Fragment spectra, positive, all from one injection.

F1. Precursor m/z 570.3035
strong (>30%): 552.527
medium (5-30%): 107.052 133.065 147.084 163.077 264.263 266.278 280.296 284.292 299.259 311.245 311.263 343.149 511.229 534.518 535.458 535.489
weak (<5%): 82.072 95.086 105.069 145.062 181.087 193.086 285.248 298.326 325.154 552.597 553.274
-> Tentative composition C32H44NO8+. This ion alone may not settle the call. Much of the strong signal is not assigned to this ion. Retention time: 670 s.

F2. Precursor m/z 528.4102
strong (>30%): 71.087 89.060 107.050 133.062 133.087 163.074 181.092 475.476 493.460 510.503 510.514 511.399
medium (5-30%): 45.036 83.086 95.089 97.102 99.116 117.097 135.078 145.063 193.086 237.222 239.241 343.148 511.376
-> Tentative composition C26H58NO9+. This scan alone may not settle the call. Retention time: 673 s.

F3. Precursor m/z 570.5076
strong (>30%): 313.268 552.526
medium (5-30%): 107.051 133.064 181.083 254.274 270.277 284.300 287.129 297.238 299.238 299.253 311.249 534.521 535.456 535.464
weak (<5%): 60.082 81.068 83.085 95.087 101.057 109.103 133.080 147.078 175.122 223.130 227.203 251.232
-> Tentative composition C34H68NO5+. Much of the strong signal is not assigned to this ion. Retention time: 677 s.

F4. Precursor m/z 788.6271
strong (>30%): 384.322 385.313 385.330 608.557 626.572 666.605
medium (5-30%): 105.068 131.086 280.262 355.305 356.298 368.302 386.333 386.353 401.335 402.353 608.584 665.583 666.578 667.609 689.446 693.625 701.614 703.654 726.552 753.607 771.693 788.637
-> A weak lead: HexCer 38:1;O4, C44H85NO10, [M+H]+. (p = 0.58). Retention time: 678 s.
Peaks:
- 131.086 C10H11+
- 280.262 C18H34NO+
- 356.298 C24H38NO+
- 385.313 C26H41O2+
- 385.330 C23H45O4+
- 608.557 C38H74NO4+ loss of C6H12O6
- 626.572 C38H76NO5+ loss of C6H10O5
- 666.605 C41H80NO5+ loss of C3H6O5
- 726.552 C41H76NO9+ loss of C3H10O

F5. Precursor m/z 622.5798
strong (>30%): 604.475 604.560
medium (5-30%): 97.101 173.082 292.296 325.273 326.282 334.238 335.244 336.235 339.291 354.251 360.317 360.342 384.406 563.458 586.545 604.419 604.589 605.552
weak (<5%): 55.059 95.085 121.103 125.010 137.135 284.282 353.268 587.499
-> Tentative composition C39H76NO4+. Retention time: 680 s.

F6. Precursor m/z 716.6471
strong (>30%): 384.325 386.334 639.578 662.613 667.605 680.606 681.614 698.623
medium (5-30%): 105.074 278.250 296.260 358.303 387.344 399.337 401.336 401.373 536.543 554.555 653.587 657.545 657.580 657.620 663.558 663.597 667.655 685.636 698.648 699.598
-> Neutral losses: H2O + NH3 to 681.614, 3 H2O to 662.613. Retention time: 683 s.

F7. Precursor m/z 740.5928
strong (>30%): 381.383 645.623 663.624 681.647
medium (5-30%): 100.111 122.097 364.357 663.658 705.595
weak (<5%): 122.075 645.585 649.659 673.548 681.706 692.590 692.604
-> Fragments with one fitting formula: 122.097 C8H12N+, 100.111 C6H14N+. Retention time: 697 s.

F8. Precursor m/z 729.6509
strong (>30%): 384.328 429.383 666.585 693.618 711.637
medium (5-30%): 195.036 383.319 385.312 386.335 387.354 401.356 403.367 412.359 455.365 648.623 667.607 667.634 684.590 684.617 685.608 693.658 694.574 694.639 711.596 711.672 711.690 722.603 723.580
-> Neutral losses: H2O to 711.637, C2H7N to 684.590. Retention time: 698 s.

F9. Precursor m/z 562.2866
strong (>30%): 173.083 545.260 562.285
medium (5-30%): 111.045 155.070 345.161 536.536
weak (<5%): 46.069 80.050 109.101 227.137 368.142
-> Tentative composition C26H44NO12+. (p = 0.69). Retention time: 701 s.
Peaks:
- 111.045 C6H7O2+
- 155.070 C8H11O3+
- 545.260 C26H41O12+ loss of NH3
- 562.285 C26H44NO12+ (precursor)

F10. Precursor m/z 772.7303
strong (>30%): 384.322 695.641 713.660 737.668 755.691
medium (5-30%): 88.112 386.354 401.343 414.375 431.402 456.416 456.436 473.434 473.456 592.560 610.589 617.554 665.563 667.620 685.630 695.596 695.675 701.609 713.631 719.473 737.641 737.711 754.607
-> Neutral losses: C3H9N to 713.660. Fragments with one fitting formula: 88.112 C5H14N+. Retention time: 701 s.

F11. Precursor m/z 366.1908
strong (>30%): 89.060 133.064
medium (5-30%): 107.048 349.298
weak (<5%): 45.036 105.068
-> Tentative composition C19H28NO6+. (p = 0.54). Retention time: 702 s.
Structure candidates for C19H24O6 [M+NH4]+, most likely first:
- OC(COCOCC(O)COc1ccccc1)COc1ccccc1 (22%)
- Bisphenol F Bis(2,3-dihydroxypropyl) Ether, OCC(O)COc1ccc(Cc2ccc(OCC(O)CO)cc2)cc1 (8%)
- none of these (70%)
Peaks:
- 89.060 C4H9O2+
- 107.048 C7H7O+
- 133.064 C9H9O+

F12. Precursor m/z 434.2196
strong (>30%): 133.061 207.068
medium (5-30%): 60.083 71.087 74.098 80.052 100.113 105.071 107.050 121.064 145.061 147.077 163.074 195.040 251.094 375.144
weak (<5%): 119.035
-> Tentative composition C23H32NO7+. (p = 0.64). Retention time: 703 s.
Peaks:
- 71.087 C5H11+
- 105.071 C8H9+
- 107.050 C7H7O+
- 121.064 C8H9O+
- 163.074 C10H11O2+
- 251.094 C13H15O5+ loss of C10H17NO2
- 375.144 C20H23O7+ loss of C3H9N

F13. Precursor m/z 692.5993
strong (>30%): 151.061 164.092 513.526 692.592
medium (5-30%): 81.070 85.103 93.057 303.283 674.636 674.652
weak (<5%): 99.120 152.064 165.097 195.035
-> Fragments with one fitting formula: 85.103 C6H13+, 81.070 C6H9+. Retention time: 704 s.

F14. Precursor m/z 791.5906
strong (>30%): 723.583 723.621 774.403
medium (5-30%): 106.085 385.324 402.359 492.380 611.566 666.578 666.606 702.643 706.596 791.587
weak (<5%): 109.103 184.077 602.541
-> Tentative composition C42H84N2O9P+. Retention time: 704 s.

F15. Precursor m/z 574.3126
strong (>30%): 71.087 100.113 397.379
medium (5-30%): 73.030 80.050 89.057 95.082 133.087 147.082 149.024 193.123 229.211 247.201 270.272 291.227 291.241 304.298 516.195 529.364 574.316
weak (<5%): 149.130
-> Fragments with one fitting formula: 100.113 C6H14N+, 80.050 C5H6N+. Retention time: 711 s.

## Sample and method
Source given for the study: unidentified soil organisms
MS platform: TripleTOF 5600
Study design: Untargeted metabolomics of soil samples was used to study how soil metabolites change under different nitrogen deposition conditions.
Material: soil
Method: positive mode, TripleTOF 5600
Study: Nitrogen deposition soil samples
MassIVE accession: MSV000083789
